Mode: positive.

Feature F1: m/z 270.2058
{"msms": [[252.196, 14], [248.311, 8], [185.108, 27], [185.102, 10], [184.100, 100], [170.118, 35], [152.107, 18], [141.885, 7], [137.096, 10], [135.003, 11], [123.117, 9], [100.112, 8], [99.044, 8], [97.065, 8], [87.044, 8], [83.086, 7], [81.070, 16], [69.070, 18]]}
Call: Losses from the precursor: H2O to 252.196. By mass alone: 170.118 C9H16NO2+, 152.107 C9H14NO+, 137.096 C9H13O+, 123.117 C9H15+, 100.112 C6H14N+, 99.044 C5H7O2+, 97.065 C6H9O+, 87.044 C4H7O2+, 83.086 C6H11+, 81.070 C6H9+, 69.070 C5H9+. tR 3.9 min.

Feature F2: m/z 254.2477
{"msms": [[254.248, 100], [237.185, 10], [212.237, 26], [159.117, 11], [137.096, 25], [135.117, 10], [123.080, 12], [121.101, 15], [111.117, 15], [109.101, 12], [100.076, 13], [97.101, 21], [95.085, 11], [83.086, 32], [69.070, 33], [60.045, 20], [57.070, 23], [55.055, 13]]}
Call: C16H32NO+; most likely C16H31NO as [M+H]+. No structure assigned. Confidence 0.85. tR 4.3 min.
Peak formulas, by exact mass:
- 55.055 = C4H7+
- 57.070 = C4H9+
- 60.045 = C2H6NO+
- 69.070 = C5H9+
- 83.086 = C6H11+
- 95.085 = C7H11+
- 97.101 = C7H13+
- 100.076 = C5H10NO+
- 109.101 = C8H13+
- 111.117 = C8H15+
- 121.101 = C9H13+
- 123.080 = C8H11O+
- 135.117 = C10H15+
- 137.096 = C9H13O+
- 212.237 = C14H30N+ (C2H2O lost)
- 254.248 = precursor
Candidates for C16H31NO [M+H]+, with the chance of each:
- N-[(E)-tetradec-2-enyl]acetamide, CCCCCCCCCCCC=CCNC(C)=O 0.22
- none of these 0.78

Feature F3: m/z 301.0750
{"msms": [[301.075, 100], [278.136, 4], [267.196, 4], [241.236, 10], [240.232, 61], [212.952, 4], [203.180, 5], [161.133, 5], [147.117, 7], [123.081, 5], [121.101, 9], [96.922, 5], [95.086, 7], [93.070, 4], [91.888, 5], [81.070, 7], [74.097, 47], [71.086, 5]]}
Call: Best ion formula, uncertain: C18H15NaOP+. This ion alone may not settle the call. Some main peaks are unassigned, so the spectrum may be mixed. tR 4.2 min.

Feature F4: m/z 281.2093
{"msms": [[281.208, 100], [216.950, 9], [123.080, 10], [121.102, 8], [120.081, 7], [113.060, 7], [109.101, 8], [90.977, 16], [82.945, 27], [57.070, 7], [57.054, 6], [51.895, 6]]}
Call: By mass alone: 123.080 C8H11O+, 109.101 C8H13+, 57.070 C4H9+. tR 4.0 min.

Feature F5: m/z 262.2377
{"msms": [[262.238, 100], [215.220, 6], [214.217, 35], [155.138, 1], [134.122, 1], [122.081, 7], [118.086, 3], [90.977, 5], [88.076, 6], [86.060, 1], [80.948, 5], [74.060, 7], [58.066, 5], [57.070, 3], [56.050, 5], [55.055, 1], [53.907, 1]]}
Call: Tentatively N,N-bis(2-hydroxyethyl)decan-1-amine oxide, CCCCCCCCCC[N+]([O-])(CCO)CCO or a related isomer (C14H31NO3, [M+H]+). Confidence 0.63. tR 3.7 min.
Peak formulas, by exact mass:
- 56.050 = C3H6N+
- 57.070 = C4H9+
- 58.066 = C3H8N+
- 74.060 = C3H8NO+
- 88.076 = C4H10NO+
- 118.086 = C5H12NO2+
- 122.081 = C4H12NO3+
- 214.217 = C13H28NO+ (CH4O2 lost)
- 262.238 = precursor
Candidates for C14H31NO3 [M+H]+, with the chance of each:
- N,N-bis(2-hydroxyethyl)decan-1-amine oxide, CCCCCCCCCC[N+]([O-])(CCO)CCO 0.63
- none of these 0.37

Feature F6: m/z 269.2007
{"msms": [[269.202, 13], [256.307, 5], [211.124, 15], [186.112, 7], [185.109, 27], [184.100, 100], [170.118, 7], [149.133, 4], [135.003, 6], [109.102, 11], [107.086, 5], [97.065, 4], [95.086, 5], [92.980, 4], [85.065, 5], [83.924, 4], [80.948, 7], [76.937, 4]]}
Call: Formula candidates: C18H25N2+, score 0.51. If right, neutral C18H24N2, [M+H]+. If C18H25N2+: peaks explained: 211.124 C14H15N2+, 109.102 C8H13+, 107.086 C8H11+, 95.086 C7H11+. tR 3.9 min.

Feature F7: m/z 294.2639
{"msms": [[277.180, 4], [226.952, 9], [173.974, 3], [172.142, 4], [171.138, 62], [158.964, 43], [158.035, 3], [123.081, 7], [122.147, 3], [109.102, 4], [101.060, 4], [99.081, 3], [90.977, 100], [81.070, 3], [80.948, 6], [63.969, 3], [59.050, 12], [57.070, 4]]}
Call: By mass alone: 59.050 C3H7O+. tR 4.0 min.

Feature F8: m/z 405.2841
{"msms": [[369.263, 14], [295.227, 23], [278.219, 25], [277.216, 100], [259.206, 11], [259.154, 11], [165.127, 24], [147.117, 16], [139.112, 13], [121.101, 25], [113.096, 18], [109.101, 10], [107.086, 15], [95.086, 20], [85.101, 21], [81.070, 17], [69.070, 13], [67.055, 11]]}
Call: Tentatively the lipid MG 18:1;O3 (C21H40O7, [M+H]+). Confidence 0.52. tR 4.2 min.
Peak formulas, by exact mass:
- 67.055 = C5H7+
- 69.070 = C5H9+
- 81.070 = C6H9+
- 85.101 = C6H13+
- 95.086 = C7H11+
- 107.086 = C8H11+
- 109.101 = C8H13+
- 113.096 = C7H13O+
- 121.101 = C9H13+
- 139.112 = C9H15O+
- 147.117 = C11H15+
- 165.127 = C11H17O+
- 259.154 = C13H23O5+
- 259.206 = C18H27O+
- 277.216 = C18H29O2+
- 295.227 = C18H31O3+
- 369.263 = C21H37O5+ (2 H2O lost)

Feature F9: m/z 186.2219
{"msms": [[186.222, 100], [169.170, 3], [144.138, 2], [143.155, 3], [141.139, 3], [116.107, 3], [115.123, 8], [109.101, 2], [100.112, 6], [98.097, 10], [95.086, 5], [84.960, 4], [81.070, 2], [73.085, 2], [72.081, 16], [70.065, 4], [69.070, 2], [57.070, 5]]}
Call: Best ion formula, uncertain: C12H28N+. tR 3.8 min.

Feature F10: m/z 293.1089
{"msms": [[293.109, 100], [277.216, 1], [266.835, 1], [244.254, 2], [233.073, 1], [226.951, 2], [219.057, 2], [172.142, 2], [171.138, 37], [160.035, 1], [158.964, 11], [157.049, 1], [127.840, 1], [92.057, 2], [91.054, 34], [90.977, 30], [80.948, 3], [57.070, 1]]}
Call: Composition C19H18OP+; not identified further. tR 4.2 min.

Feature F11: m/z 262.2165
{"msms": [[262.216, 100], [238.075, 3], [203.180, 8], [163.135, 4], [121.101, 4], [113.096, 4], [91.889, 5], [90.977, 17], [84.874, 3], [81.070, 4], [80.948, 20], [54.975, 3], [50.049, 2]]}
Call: By mass alone: 121.101 C9H13+, 113.096 C7H13O+, 81.070 C6H9+. tR 4.0 min.

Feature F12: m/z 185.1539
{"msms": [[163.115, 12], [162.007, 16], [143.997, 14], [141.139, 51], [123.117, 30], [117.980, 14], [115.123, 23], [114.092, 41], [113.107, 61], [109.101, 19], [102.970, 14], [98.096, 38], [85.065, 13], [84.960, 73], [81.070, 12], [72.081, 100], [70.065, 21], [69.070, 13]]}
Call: By mass alone: 141.139 C8H17N2+, 123.117 C9H15+, 115.123 C6H15N2+, 114.092 C6H12NO+, 113.107 C6H13N2+, 109.101 C8H13+, 85.065 C5H9O+, 81.070 C6H9+, 69.070 C5H9+. tR 3.7 min.

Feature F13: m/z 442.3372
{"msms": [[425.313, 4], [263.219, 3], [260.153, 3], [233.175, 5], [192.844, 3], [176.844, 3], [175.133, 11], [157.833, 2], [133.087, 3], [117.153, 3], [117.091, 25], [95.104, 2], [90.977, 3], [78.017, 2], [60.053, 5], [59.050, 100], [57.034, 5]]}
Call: Likely PPG (7), CC(O)COC(C)COC(C)COC(C)COC(C)COC(C)COC(C)CO (C21H44O8, [M+NH4]+). Likely class: Organooxygen compounds. Confidence 0.84. tR 3.7 min.
Peak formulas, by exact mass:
- 57.034 = C3H5O+
- 59.050 = C3H7O+
- 117.091 = C6H13O2+
- 175.133 = C9H19O3+
- 233.175 = C12H25O4+
Candidates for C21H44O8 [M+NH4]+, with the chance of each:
- PPG (7), CC(O)COC(C)COC(C)COC(C)COC(C)COC(C)COC(C)CO 0.84
- CC(O)COCC(C)OCC(C)OCC(C)OCC(C)OCC(C)OCC(C)O 0.03
- none of these 0.13

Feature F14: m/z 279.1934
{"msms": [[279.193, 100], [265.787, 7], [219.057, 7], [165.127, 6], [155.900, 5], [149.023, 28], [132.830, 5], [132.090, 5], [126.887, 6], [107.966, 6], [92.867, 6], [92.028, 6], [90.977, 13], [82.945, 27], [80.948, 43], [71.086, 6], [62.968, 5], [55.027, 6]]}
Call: Best ion formula, uncertain: C20H24N+. What was isolated is the M+1 isotope of that ion. tR 3.8 min.

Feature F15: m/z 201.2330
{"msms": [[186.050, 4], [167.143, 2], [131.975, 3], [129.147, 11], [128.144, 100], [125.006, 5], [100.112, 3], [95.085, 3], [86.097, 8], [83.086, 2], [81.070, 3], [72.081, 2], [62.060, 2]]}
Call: C12H29N2+; most likely C12H28N2 as [M+H]+. No structure assigned. Confidence 0.86. tR 3.7 min.
Peak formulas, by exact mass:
- 86.097 = C5H12N+
- 128.144 = C8H18N+ (C4H11N lost)
Candidates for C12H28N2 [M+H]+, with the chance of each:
- N,N,N',N'-tetraethylbutane-1,4-diamine, CCN(CC)CCCCN(CC)CC 0.34
- none of these 0.66

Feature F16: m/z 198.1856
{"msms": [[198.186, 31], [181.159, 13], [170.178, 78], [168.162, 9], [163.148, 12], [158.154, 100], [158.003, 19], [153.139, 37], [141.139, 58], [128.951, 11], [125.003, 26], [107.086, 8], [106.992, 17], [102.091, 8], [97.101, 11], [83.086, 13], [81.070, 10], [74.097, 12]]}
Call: Losses from the precursor: NH3 to 181.159, H2O + NH3 to 163.148. By mass alone: 158.154 C9H20NO+, 153.139 C9H17N2+, 141.139 C8H17N2+, 102.091 C5H12NO+, 97.101 C7H13+, 83.086 C6H11+, 81.070 C6H9+, 74.097 C4H12N+. tR 3.8 min.

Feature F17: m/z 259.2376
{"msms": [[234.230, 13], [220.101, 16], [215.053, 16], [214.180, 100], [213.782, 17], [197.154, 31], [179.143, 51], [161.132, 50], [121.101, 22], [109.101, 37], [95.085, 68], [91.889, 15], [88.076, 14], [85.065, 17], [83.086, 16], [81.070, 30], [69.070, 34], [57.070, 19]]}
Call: Losses from the precursor: C2H7N to 214.180. By mass alone: 95.085 C7H11+, 88.076 C4H10NO+, 85.065 C5H9O+, 83.086 C6H11+, 69.070 C5H9+. Formula candidates: C14H31N2O2+, score 0.11. tR 3.7 min.

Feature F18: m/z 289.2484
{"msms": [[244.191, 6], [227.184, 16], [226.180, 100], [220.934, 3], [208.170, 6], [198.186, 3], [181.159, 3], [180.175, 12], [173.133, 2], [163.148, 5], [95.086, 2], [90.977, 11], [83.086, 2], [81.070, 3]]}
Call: Best ion formula, uncertain: C15H33N2O3+. Confidence 0.61. tR 3.8 min.
Peak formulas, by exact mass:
- 163.148 = C12H19+
- 180.175 = C12H22N+
- 208.170 = C13H22NO+ (C2H11NO2 lost)
- 226.180 = C13H24NO2+ (C2H9NO lost)
- 244.191 = C13H26NO3+ (C2H7N lost)

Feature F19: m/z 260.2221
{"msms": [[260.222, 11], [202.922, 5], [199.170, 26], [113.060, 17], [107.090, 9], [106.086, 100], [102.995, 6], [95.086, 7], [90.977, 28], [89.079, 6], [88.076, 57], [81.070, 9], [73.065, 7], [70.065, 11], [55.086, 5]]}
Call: Likely N,N-bis(2-hydroxyethyl)decanamide, CCCCCCCCCC(=O)N(CCO)CCO (C14H29NO3, [M+H]+). Confidence 0.75. tR 4.1 min.
Peak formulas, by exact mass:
- 70.065 = C4H8N+
- 73.065 = C4H9O+
- 81.070 = C6H9+
- 88.076 = C4H10NO+
- 95.086 = C7H11+
- 106.086 = C4H12NO2+ (*N(CCO)CCO)
- 113.060 = C6H9O2+
- 199.170 = C12H23O2+ (C2H7NO lost)
- 260.222 = precursor
Candidates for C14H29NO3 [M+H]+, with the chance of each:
- N,N-bis(2-hydroxyethyl)decanamide, CCCCCCCCCC(=O)N(CCO)CCO 0.75
- none of these 0.25

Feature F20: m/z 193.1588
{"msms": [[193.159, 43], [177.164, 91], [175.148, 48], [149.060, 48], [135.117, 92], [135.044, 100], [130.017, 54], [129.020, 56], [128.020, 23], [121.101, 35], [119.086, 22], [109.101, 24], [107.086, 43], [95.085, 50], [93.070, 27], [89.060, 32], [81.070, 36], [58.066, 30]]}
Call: Composition C13H21O+; not identified further. tR 4.1 min.

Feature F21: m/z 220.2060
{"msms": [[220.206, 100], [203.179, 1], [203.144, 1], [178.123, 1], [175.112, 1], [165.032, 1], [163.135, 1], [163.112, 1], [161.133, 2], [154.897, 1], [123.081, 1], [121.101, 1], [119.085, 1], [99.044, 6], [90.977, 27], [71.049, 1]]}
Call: Best ion formula, uncertain: C15H26N+. tR 3.9 min.

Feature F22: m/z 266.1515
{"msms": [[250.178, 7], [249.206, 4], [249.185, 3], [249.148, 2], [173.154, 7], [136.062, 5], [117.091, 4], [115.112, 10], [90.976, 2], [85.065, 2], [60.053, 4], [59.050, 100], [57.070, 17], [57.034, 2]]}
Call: Best ion formula, uncertain: C13H25KNO2+. This ion alone may not settle the call. Confidence 0.80. tR 4.1 min.
Peak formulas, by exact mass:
- 57.070 = C4H9+
- 59.050 = C3H7O+
- 115.112 = C7H15O+
- 117.091 = C6H13O2+
- 173.154 = C10H21O2+ (C3H4KN lost)

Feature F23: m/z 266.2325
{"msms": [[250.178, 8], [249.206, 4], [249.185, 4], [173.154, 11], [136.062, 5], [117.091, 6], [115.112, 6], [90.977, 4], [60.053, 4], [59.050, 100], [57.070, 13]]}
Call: Tentatively Tri(propylene glycol) butyl ether, CCCCOCC(C)OCC(C)OCC(C)O or a related isomer (C13H28O4, [M+NH4]+). Likely class: Organooxygen compounds. Confidence 0.55. tR 4.0 min.
Peak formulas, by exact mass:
- 57.070 = C4H9+
- 59.050 = C3H7O+
- 115.112 = C7H15O+
- 117.091 = C6H13O2+
- 173.154 = C10H21O2+ (C3H11NO2 lost)
Candidates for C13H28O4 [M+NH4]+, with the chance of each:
- Tri(propylene glycol) butyl ether, CCCCOCC(C)OCC(C)OCC(C)O 0.37
- 3-[3-(3-butoxypropoxy)propoxy]propan-1-ol, CCCCOCCCOCCCOCCCO 0.14
- none of these 0.49

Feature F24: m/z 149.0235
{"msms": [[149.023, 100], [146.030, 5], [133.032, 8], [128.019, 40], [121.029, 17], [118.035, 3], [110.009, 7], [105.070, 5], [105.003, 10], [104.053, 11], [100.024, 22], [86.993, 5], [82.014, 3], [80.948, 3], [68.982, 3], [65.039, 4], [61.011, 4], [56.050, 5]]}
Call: Composition C8H5O3+; not identified further. May be an in-source fragment. tR 4.3 min.

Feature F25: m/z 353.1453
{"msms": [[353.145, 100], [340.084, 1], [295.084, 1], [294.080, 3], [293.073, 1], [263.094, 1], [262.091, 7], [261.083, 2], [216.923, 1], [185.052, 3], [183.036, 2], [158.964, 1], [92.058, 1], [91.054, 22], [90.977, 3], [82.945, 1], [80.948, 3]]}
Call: Likely Benzyltriphenylphosphonium, c1ccc(C[P+](c2ccccc2)(c2ccccc2)c2ccccc2)cc1 (C25H22P, [M]+). tR 4.0 min.

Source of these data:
Instrument: Q Exactive
Run type: blank
Study: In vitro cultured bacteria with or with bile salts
Tags: Bile acids, Mono-culture
Repository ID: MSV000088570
